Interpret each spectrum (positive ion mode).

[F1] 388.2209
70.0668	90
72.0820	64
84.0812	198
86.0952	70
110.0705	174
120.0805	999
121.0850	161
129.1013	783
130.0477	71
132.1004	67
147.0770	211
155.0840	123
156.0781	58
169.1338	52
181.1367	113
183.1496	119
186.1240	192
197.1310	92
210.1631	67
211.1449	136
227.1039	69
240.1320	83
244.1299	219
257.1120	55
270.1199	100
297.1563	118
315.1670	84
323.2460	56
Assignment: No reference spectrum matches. No confident formula. Precursor loses C3H9NO2 to 297.1563. Fragments with one fitting formula: 169.1338 C9H17N2O+, 120.0805 C8H10N+. Eluted at 205 s.

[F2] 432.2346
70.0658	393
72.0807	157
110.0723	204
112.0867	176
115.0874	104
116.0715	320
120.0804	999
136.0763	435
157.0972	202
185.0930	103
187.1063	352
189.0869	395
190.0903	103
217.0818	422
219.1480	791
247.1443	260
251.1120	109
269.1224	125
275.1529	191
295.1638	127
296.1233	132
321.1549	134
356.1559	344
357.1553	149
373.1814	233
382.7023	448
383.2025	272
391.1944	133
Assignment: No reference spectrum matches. No confident formula. Fragments with one fitting formula: 157.0972 C7H13N2O2+, 120.0804 C8H10N+, 112.0867 C5H10N3+, 72.0807 C4H10N+. Eluted at 206 s.

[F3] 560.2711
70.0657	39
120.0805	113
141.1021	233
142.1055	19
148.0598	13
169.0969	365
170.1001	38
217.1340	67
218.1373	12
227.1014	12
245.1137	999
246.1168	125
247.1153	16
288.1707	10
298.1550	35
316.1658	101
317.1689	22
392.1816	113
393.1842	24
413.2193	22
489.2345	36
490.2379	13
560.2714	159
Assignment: [M+H]+ of C27H37N5O8; probably CC(N)C(=O)N1CCCC1C(=O)NC(Cc1ccccc1)C(=O)N1CCCC1C(=O)NC(CCC(=O)O)C(=O)O or a near isomer. Likely class: Polypeptides. Eluted at 206 s.
Ranked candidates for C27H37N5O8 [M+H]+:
- CC(N)C(=O)N1CCCC1C(=O)NC(Cc1ccccc1)C(=O)N1CCCC1C(=O)NC(CCC(=O)O)C(=O)O 0.78
- something else 0.22
Annotated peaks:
- m/z 560.2714 C27H38N5O8+ (precursor)
- m/z 392.1816 C19H26N3O6+
- m/z 316.1658 C17H22N3O3+
- m/z 245.1137 C10H17N2O5+
- m/z 217.1340 C13H17N2O+
- m/z 169.0969 C8H13N2O2+
- m/z 141.1021 C7H13N2O+
- m/z 120.0805 C8H10N+

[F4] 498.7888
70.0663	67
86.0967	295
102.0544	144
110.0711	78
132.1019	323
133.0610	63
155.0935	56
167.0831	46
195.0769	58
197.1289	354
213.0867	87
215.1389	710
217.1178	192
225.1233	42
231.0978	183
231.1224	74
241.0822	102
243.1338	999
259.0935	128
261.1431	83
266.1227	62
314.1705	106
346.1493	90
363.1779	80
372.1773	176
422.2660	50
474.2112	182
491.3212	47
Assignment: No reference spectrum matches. No confident formula. Fragments with one fitting formula: 132.1019 C6H14NO2+, 110.0711 C5H8N3+, 86.0967 C5H12N+. Eluted at 207 s.

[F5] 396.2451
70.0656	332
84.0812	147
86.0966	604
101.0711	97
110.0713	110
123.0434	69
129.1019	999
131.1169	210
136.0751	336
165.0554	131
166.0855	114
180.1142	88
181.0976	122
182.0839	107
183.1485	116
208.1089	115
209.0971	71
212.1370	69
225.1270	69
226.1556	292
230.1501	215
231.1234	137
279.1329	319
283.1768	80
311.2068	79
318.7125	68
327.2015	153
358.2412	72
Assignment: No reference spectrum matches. No confident formula. Fragments with one fitting formula: 129.1019 C6H13N2O+, 110.0713 C5H8N3+, 101.0711 C4H9N2O+, 86.0966 C5H12N+, 84.0812 C5H10N+. Eluted at 208 s.

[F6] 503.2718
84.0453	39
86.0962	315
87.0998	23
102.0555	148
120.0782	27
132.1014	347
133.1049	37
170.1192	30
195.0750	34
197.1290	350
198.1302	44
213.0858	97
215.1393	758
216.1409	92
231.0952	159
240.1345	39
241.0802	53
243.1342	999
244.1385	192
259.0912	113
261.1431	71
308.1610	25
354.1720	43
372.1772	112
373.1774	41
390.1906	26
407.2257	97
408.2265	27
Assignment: [M+H]+ of C22H38N4O9; a weak lead is CC(C)CC(N)C(=O)NC(CCC(=O)O)C(=O)NC(CCC(=O)O)C(=O)NC(CC(C)C)C(=O)O or something close to it. Likely class: Polypeptides. Eluted at 208 s.
Ranked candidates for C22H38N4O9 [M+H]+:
- CC(C)CC(N)C(=O)NC(CCC(=O)O)C(=O)NC(CCC(=O)O)C(=O)NC(CC(C)C)C(=O)O 0.34
- something else 0.66
Annotated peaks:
- m/z 243.1342 C11H19N2O4+
- m/z 215.1393 C10H19N2O3+
- m/z 197.1290 C10H17N2O2+
- m/z 132.1014 C6H14NO2+
- m/z 102.0555 C4H8NO2+
- m/z 86.0962 C5H12N+

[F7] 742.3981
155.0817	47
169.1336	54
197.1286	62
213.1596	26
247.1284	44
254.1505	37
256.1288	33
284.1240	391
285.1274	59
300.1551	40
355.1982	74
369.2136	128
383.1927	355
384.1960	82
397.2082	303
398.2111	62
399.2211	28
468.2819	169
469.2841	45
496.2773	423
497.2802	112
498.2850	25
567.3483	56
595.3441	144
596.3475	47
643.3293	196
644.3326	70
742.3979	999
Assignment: [M+H]+ of C33H55N7O12; a weak lead is CCC(C)C(NC(=O)C(CCC(=O)O)NC(=O)CNC(=O)C1CCCN1C(=O)C(N)C(C)C)C(=O)NC(C(=O)NC(CCC(=O)O)C(=O)O)C(C)C or something close to it. Eluted at 208 s.
Ranked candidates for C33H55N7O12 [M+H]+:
- CCC(C)C(NC(=O)C(CCC(=O)O)NC(=O)CNC(=O)C1CCCN1C(=O)C(N)C(C)C)C(=O)NC(C(=O)NC(CCC(=O)O)C(=O)O)C(C)C 0.62
- CC(C)CC(NC(=O)C(CCC(=O)O)NC(=O)CNC(=O)C1CCCN1C(=O)C(N)C(C)C)C(=O)NC(C(=O)NC(CCC(=O)O)C(=O)O)C(C)C (in silico) 0.03
- something else 0.35
Annotated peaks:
- m/z 742.3979 C33H56N7O12+ (precursor)
- m/z 643.3293 C28H47N6O11+ (C5H9NO lost)
- m/z 496.2773 C23H38N5O7+
- m/z 468.2819 C22H38N5O6+
- m/z 397.2082 C18H29N4O6+
- m/z 383.1927 C17H27N4O6+
- m/z 369.2136 C17H29N4O5+
- m/z 355.1982 C16H27N4O5+
- m/z 300.1551 C13H22N3O5+
- m/z 284.1240 C12H18N3O5+
- m/z 256.1288 C11H18N3O4+
- m/z 254.1505 C12H20N3O3+
- m/z 247.1284 C10H19N2O5+
- m/z 213.1596 C11H21N2O2+
- m/z 197.1286 C10H17N2O2+
- m/z 169.1336 C9H17N2O+
- m/z 155.0817 C7H11N2O2+

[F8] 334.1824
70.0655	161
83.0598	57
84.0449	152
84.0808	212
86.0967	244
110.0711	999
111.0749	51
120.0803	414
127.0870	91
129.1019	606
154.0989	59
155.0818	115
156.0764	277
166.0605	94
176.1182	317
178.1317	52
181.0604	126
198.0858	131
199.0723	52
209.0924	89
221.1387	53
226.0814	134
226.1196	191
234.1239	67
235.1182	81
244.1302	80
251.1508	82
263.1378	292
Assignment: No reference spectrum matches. No confident formula. Fragments with one fitting formula: 129.1019 C6H13N2O+, 120.0803 C8H10N+, 110.0711 C5H8N3+, 86.0967 C5H12N+, 84.0808 C5H10N+, 70.0655 C4H8N+. Eluted at 210 s.

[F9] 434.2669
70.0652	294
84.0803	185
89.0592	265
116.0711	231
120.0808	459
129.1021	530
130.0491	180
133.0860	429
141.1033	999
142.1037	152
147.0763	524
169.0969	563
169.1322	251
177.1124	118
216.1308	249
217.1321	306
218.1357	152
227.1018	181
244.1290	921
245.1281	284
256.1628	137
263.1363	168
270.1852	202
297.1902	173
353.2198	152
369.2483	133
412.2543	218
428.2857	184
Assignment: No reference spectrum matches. No confident formula. Fragments with one fitting formula: 169.0969 C8H13N2O2+, 147.0763 C5H11N2O3+, 133.0860 C6H13O3+, 129.1021 C6H13N2O+, 120.0808 C8H10N+, 89.0592 C4H9O2+, 84.0803 C5H10N+, 70.0652 C4H8N+. Eluted at 210 s.

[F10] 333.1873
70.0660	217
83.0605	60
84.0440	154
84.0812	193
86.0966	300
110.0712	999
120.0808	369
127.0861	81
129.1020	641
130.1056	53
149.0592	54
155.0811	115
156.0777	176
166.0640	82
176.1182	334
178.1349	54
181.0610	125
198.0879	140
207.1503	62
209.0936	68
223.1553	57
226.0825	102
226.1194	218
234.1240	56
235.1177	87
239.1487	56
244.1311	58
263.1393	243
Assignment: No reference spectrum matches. No confident formula. Fragments with one fitting formula: 155.0811 C7H11N2O2+, 129.1020 C6H13N2O+, 127.0861 C6H11N2O+, 120.0808 C8H10N+, 110.0712 C5H8N3+, 86.0966 C5H12N+, 84.0440 C4H6NO+, 83.0605 C4H7N2+. Eluted at 211 s.

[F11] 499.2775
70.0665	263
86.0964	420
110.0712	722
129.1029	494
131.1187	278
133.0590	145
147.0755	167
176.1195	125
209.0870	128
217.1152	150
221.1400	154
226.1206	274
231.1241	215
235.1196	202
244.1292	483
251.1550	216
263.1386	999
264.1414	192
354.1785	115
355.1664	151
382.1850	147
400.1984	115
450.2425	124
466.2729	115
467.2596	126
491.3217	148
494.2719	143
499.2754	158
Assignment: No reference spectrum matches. No confident formula. Fragments with one fitting formula: 110.0712 C5H8N3+, 86.0964 C5H12N+. Eluted at 211 s.

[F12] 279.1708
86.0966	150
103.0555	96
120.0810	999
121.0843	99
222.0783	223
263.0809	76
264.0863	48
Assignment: [M+H]+ of C15H22N2O3; a weak lead is H-Ile-Phe, CCC(C)C(N)C(=O)NC(Cc1ccccc1)C(=O)O or something close to it. Likely class: Carboxylic acids and derivatives. A better scan would help confirm this. Eluted at 211 s.
Ranked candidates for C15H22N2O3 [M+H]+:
- H-Ile-Phe, CCC(C)C(N)C(=O)NC(Cc1ccccc1)C(=O)O 0.24
- H-Leu-Phe-OH, CC(C)CC(N)C(=O)NC(Cc1ccccc1)C(=O)O 0.06
- something else 0.70
Annotated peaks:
- m/z 120.0810 C8H10N+
- m/z 86.0966 C5H12N+

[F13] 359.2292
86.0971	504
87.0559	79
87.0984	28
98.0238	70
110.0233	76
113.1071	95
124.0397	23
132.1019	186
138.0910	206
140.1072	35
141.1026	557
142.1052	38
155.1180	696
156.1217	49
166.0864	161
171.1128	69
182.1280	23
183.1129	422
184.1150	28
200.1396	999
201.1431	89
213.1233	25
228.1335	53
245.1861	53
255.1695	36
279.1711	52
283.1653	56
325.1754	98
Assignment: Ion C16H31N4O5+, likely [M+H]+ of C16H30N4O5; structure open. Likely class: Polypeptides. Eluted at 212 s.
Ranked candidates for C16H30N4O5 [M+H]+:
- Asn-Leu-Leu, CC(C)CC(NC(=O)C(CC(C)C)NC(=O)C(N)CC(N)=O)C(=O)O 0.30
- something else 0.70
Annotated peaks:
- m/z 283.1653 C14H23N2O4+ (C2H8N2O lost)
- m/z 279.1711 C15H23N2O3+ (CH8N2O2 lost)
- m/z 245.1861 C12H25N2O3+
- m/z 228.1335 C10H18N3O3+
- m/z 200.1396 C9H18N3O2+
- m/z 183.1129 C9H15N2O2+
- m/z 171.1128 C8H15N2O2+
- m/z 166.0864 C9H12NO2+
- m/z 155.1180 C8H15N2O+
- m/z 141.1026 C7H13N2O+
- m/z 138.0910 C8H12NO+
- m/z 132.1019 C6H14NO2+
- m/z 113.1071 C6H13N2+
- m/z 110.0233 C5H4NO2+
- m/z 98.0238 C4H4NO2+
- m/z 87.0559 C3H7N2O+
- m/z 86.0971 C5H12N+

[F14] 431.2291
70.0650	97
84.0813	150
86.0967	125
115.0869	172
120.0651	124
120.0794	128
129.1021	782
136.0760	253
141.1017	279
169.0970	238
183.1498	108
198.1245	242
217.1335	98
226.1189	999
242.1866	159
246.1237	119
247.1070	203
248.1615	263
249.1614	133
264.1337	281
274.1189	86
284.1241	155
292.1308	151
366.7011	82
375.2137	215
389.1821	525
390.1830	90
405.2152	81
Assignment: Ion C22H31N4O5+, likely [M+H]+ of C22H30N4O5; structure open. A better scan would help confirm this. Eluted at 213 s.
Ranked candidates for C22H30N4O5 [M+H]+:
- CC1NC(C(=O)NC(C(=O)NC(C(=O)O)C(C)O)C(C)C)Cc2c1[nH]c1ccccc21 (in silico) 0.17
- something else 0.83
Annotated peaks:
- m/z 389.1821 C19H25N4O5+ (C3H6 lost)
- m/z 292.1308 C16H20O5+•
- m/z 284.1241 C12H18N3O5+
- m/z 274.1189 C14H16N3O3+
- m/z 264.1337 C13H18N3O3+
- m/z 247.1070 C13H15N2O3+
- m/z 246.1237 C13H16N3O2+
- m/z 242.1866 C12H24N3O2+
- m/z 226.1189 C10H16N3O3+
- m/z 217.1335 C13H17N2O+
- m/z 198.1245 C9H16N3O2+
- m/z 183.1498 C10H19N2O+
- m/z 169.0970 C8H13N2O2+
- m/z 141.1017 C7H13N2O+
- m/z 136.0760 C8H10NO+
- m/z 129.1021 C6H13N2O+
- m/z 120.0651 C4H10NO3+
- m/z 115.0869 C5H11N2O+
- m/z 86.0967 C5H12N+
- m/z 84.0813 C5H10N+
- m/z 70.0650 C4H8N+

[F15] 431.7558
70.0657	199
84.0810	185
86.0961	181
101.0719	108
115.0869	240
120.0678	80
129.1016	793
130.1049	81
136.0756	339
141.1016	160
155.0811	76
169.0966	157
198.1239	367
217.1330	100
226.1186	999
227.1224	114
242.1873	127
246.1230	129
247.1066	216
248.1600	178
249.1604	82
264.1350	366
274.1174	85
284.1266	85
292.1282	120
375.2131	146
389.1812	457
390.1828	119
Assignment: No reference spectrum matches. No confident formula. Fragments with one fitting formula: 169.0966 C8H13N2O2+, 155.0811 C7H11N2O2+, 136.0756 C8H10NO+, 115.0869 C5H11N2O+, 86.0961 C5H12N+, 84.0810 C5H10N+. Eluted at 214 s.

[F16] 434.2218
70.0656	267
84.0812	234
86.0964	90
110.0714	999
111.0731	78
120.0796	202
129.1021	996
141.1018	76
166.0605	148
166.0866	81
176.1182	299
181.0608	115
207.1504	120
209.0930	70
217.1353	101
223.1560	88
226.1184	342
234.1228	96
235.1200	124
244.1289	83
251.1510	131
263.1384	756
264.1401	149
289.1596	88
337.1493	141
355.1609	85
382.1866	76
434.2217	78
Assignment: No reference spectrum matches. No confident formula. Fragments with one fitting formula: 166.0866 C9H12NO2+, 166.0605 C7H8N3O2+, 141.1018 C7H13N2O+, 129.1021 C6H13N2O+, 110.0714 C5H8N3+, 86.0964 C5H12N+, 84.0812 C5H10N+. Eluted at 216 s.

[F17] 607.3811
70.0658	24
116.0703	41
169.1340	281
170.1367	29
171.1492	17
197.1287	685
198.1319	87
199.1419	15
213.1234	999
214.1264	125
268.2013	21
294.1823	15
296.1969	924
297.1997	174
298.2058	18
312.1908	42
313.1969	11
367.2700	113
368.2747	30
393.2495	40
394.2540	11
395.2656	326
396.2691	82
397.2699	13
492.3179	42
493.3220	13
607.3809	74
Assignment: [M+H]+ of C30H50N6O7; a weak lead is CC(C)C(NC(=O)C1CCCN1)C(=O)NC(C(=O)NC(C(=O)N1CCCC1C(=O)N1CCCC1C(=O)O)C(C)C)C(C)C or something close to it. Likely class: Polypeptides. Eluted at 216 s.
Ranked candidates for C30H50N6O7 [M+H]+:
- CC(C)C(NC(=O)C1CCCN1)C(=O)NC(C(=O)NC(C(=O)N1CCCC1C(=O)N1CCCC1C(=O)O)C(C)C)C(C)C 0.65
- CC(C)C(N)C(=O)N1CCCC1C(=O)NC(C(=O)NC(C(=O)N1CCCC1C(=O)N1CCCC1C(=O)O)C(C)C)C(C)C (in silico) 0.04
- something else 0.31
Annotated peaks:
- m/z 607.3809 C30H51N6O7+ (precursor)
- m/z 492.3179 C25H42N5O5+
- m/z 395.2656 C20H35N4O4+
- m/z 367.2700 C19H35N4O3+
- m/z 312.1908 C15H26N3O4+
- m/z 296.1969 C15H26N3O3+
- m/z 213.1234 C10H17N2O3+
- m/z 197.1287 C10H17N2O2+
- m/z 169.1340 C9H17N2O+
- m/z 116.0703 C5H10NO2+

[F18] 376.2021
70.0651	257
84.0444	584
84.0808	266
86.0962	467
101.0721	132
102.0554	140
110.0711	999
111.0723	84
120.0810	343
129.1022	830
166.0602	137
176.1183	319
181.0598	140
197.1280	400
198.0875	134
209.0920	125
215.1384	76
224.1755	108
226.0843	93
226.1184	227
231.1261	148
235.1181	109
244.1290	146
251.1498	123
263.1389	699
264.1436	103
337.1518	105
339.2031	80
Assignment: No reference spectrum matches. No confident formula. Fragments with one fitting formula: 129.1022 C6H13N2O+, 120.0810 C8H10N+, 110.0711 C5H8N3+, 86.0962 C5H12N+, 84.0808 C5H10N+, 84.0444 C4H6NO+, 70.0651 C4H8N+. Eluted at 219 s.

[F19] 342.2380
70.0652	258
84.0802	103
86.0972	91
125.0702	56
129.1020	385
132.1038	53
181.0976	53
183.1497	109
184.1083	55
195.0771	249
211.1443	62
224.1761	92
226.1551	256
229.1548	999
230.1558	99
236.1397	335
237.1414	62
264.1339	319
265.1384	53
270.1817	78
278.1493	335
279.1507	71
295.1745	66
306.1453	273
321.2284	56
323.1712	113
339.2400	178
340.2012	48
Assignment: [M+H]+ of C17H31N3O4; probably diprotin A, CCC(C)C(N)C(=O)N1CCCC1C(=O)NC(C(=O)O)C(C)CC or a near isomer. Eluted at 221 s.
Annotated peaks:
- m/z 270.1817 C13H24N3O3+ (C4H8O lost)
- m/z 236.1397 C14H20O3+•
- m/z 229.1548 C11H21N2O3+
- m/z 226.1551 C11H20N3O2+
- m/z 224.1761 C12H22N3O+
- m/z 211.1443 C11H19N2O2+
- m/z 184.1083 C8H14N3O2+
- m/z 183.1497 C10H19N2O+
- m/z 181.0976 C9H13N2O2+
- m/z 129.1020 C6H13N2O+
- m/z 125.0702 C6H9N2O+
- m/z 86.0972 C5H12N+
- m/z 84.0802 C5H10N+
- m/z 70.0652 C4H8N+

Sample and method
Source given for the study: food metagenome
Instrument: maXis
Preparation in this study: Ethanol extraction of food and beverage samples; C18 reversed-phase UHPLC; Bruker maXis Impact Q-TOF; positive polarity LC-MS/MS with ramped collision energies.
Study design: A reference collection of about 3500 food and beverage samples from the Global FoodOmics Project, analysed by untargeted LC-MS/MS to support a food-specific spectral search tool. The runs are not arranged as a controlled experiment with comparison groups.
Sample metadata: extract: ethanol; material: food and beverage; method: C18 RP-UHPLC, Bruker maXis Impact Q-TOF, positive mode LC-MS/MS
Dataset: Global Foodomics dataset 3500
